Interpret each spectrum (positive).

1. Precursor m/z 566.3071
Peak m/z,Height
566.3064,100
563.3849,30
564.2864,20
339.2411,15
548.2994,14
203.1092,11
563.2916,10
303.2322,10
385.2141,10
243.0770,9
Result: The ion is C31H45NNaO7+. This ion alone may not settle the call. RT = 4.8 min

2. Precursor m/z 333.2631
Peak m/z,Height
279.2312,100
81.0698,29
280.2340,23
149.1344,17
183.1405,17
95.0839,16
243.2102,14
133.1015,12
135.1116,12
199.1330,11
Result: Mass differences fit 3 H2O to 279.2312. C18H37O5+; most likely C18H36O5 as [M+H]+. No structure assigned. Class: Fatty Acyls. RT = 4.7 min

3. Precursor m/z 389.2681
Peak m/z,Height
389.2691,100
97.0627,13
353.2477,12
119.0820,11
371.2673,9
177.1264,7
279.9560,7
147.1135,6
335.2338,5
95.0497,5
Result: Mass differences fit 2 H2O to 353.2477. Main product ions: 353.2477 C24H33O2+, 177.1264 C12H17O+. Ion formula probably C24H37O4+. RT = 4.8 min

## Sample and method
Organism or sample type: Homo sapiens
Instrument: maXis impact HD
Study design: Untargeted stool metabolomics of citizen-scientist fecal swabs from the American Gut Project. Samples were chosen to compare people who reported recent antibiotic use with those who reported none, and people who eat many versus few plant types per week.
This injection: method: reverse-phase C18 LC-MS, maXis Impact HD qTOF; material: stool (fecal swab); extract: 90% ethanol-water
Data set: American Gut Phase 1 - Metabolomics
Keywords: human, stool, fecal, metabolome
Accession: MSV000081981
